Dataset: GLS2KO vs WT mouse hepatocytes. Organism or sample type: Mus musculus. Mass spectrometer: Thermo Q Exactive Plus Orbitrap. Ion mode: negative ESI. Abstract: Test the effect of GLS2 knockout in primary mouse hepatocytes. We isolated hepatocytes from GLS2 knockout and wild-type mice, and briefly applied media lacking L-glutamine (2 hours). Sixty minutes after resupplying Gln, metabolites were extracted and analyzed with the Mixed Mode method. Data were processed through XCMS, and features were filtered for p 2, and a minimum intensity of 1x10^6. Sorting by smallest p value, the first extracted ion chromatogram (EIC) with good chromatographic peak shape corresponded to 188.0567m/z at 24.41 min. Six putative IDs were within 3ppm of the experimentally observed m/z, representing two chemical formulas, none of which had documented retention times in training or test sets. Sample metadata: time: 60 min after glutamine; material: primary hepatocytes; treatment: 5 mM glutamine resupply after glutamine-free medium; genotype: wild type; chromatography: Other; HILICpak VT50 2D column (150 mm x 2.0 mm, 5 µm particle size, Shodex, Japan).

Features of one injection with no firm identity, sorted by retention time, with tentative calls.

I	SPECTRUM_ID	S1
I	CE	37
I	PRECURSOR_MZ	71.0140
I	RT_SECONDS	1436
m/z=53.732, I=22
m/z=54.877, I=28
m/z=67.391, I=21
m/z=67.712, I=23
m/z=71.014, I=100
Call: Best ion formula, uncertain: C3H3O2-. A better scan would help confirm this.

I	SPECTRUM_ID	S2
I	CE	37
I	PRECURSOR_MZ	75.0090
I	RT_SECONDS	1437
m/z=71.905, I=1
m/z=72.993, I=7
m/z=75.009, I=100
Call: The ion is C2H3O3-.

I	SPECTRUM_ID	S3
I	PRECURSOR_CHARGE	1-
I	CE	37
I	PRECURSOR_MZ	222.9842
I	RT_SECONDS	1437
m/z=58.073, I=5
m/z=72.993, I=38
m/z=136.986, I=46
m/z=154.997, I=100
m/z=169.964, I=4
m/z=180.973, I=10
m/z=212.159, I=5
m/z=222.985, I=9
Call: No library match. No confident formula. Mass differences fit C2H2O to 180.973.

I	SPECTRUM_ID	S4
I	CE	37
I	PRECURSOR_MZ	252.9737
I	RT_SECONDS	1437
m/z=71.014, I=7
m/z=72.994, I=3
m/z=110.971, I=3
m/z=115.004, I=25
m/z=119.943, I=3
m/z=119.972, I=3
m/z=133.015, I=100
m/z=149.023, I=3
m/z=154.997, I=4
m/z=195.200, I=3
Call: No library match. No confident formula.

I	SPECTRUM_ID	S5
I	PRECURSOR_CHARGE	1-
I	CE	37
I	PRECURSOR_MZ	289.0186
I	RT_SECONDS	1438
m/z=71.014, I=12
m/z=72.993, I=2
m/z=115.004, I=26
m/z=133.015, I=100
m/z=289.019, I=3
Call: Fragments: 133.015 C4H5O5-, 115.004 C4H3O4-, 71.014 C3H3O2-. Best ion formula, uncertain: C10H9O10-.
Chance of each structure for C10H10O10 [M-H]-: O=CCC1(O)CC(=O)OC(C(=O)O)CC(=O)OOC1=O: 10% | 1,4,7,10,13-pentaoxacyclopentadecane-2,5,8,11,14-pentone, O=C1COC(=O)COC(=O)COC(=O)COC(=O)CO1: 4% | not listed: 86%

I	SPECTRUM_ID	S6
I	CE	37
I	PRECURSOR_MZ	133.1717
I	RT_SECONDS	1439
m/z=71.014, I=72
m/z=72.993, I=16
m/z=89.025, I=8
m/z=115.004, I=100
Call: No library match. No confident formula. The spectrum may be mixed.

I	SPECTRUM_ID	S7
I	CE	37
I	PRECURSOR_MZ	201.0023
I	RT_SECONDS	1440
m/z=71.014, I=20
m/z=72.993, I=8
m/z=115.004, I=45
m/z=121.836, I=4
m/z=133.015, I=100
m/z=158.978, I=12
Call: Likely Malic acid, O=C(O)CC(O)C(=O)O (C4H6O5, [M-H+HCOONa]-). This ion alone may not settle the call.

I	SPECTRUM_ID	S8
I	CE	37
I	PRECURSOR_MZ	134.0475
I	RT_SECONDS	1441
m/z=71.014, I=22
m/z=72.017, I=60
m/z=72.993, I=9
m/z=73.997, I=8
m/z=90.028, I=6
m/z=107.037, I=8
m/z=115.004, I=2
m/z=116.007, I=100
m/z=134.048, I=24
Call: The ion is C5H4N5-. Much of the strong signal is not assigned to this ion. The spectrum may be mixed.

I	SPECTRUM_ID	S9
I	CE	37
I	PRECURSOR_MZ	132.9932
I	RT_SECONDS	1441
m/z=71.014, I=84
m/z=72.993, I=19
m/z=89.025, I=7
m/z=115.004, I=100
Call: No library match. No confident formula. The spectrum may be mixed.

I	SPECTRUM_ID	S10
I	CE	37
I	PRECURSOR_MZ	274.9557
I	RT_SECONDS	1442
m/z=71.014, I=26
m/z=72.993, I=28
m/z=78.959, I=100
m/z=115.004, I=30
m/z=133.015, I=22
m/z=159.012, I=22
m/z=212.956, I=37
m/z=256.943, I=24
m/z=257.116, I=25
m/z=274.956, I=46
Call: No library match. Ranked ion formulas (unconfirmed): C5H9O7P2S-, score 0.17.

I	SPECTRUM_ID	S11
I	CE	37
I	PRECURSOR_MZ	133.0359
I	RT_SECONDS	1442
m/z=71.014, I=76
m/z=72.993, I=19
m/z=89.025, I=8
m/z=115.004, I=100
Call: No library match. No confident formula. The spectrum may be mixed.

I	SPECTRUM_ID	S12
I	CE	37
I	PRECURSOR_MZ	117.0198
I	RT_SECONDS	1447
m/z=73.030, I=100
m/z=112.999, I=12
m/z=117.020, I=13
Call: The ion is C4H5O4-. A better scan would help confirm this.

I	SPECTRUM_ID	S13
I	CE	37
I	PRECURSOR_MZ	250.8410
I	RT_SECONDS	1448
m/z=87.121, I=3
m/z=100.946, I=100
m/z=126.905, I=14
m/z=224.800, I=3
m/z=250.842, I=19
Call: Likely inorganic or metal-containing ion.

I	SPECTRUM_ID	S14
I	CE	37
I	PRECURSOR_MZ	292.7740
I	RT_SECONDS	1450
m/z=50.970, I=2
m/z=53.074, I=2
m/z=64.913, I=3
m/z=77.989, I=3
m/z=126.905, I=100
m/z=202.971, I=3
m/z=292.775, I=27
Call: Likely inorganic or metal-containing ion.

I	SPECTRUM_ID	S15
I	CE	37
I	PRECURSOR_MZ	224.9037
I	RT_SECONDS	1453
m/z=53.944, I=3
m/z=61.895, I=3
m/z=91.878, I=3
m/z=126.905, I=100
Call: Likely inorganic or metal-containing ion.

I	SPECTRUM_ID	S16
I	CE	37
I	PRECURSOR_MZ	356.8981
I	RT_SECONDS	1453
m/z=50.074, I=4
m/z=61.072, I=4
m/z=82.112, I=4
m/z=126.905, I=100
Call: Likely inorganic or metal-containing ion.

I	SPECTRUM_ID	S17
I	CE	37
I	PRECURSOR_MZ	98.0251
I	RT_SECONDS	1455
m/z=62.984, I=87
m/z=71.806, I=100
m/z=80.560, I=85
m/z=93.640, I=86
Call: The ion is C4H4NO2-. A better scan would help confirm this. Much of the strong signal is not assigned to this ion.

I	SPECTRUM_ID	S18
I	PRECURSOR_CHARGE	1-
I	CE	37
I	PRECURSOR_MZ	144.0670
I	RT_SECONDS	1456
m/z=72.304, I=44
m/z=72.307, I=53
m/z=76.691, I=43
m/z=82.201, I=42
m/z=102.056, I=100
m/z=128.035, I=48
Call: C6H10NO3-; most likely C6H11NO3 as [M-H]-. No structure assigned. Much of the strong signal is not assigned to this ion.

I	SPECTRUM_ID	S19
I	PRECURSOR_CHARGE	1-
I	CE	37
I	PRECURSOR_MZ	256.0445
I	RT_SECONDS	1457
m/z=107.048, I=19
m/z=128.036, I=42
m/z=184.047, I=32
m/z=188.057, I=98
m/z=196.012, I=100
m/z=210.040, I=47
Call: The ion is C8H11NNaO7-. This ion alone may not settle the call.

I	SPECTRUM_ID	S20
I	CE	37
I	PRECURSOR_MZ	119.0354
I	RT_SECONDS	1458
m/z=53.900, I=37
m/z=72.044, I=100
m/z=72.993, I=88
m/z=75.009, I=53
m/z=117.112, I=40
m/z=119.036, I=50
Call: The ion is C4H7O4-.

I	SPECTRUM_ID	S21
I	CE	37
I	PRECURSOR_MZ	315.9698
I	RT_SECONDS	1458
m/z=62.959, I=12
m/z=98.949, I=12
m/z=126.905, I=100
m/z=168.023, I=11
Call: Likely inorganic or metal-containing ion.

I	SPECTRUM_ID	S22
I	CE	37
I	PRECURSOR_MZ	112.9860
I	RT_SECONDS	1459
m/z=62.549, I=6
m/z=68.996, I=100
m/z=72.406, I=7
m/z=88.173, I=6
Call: Likely Trifluoroacetic acid, O=C(O)C(F)(F)F (C2HF3O2, [M-H]-). Class: Carboxylic acids and derivatives. A better scan would help confirm this.
Chance of each structure for C2HF3O2 [M-H]-: Trifluoroacetic acid, O=C(O)C(F)(F)F: 77% | not listed: 23%

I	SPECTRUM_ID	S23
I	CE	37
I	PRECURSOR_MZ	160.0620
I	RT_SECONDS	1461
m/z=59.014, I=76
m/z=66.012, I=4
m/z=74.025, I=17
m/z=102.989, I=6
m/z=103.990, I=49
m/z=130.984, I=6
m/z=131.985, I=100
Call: Peaks explained: 74.025 C2H4NO2-, 59.014 C2H3O2-. The ion is C6H10NO4-. Much of the strong signal is not assigned to this ion. The spectrum may be mixed.

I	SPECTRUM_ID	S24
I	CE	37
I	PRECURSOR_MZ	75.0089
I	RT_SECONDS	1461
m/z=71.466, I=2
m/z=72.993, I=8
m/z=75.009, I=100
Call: The ion is C2H3O3-. May be an in-source fragment.

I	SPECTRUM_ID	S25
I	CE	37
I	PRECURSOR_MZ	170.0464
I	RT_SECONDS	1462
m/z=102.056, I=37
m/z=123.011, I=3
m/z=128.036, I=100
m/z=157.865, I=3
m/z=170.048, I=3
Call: C7H8NO4-; most likely C7H9NO4 as [M-H]-. No structure assigned.

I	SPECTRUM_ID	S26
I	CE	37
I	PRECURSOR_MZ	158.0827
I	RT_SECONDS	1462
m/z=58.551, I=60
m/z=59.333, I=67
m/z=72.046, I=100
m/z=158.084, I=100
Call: The ion is C7H12NO3-. A better scan would help confirm this.

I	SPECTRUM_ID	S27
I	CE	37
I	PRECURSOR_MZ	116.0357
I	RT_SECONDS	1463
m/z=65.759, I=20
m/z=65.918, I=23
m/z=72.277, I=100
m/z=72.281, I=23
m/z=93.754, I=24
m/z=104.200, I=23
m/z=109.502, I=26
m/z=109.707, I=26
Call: The ion is C4H6NO3-. A better scan would help confirm this. Much of the strong signal is not assigned to this ion.

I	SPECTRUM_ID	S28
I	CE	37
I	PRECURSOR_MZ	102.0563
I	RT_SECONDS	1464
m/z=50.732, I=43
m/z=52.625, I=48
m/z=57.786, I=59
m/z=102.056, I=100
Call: Best ion formula, uncertain: C4H8NO2-. May be an in-source fragment. Much of the strong signal is not assigned to this ion.

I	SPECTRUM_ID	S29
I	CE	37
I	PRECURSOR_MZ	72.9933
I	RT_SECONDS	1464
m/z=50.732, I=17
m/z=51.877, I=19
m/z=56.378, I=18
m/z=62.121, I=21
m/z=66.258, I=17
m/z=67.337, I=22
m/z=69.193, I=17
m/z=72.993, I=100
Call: The ion is C2HO3-. This ion alone may not settle the call. Much of the strong signal is not assigned to this ion.
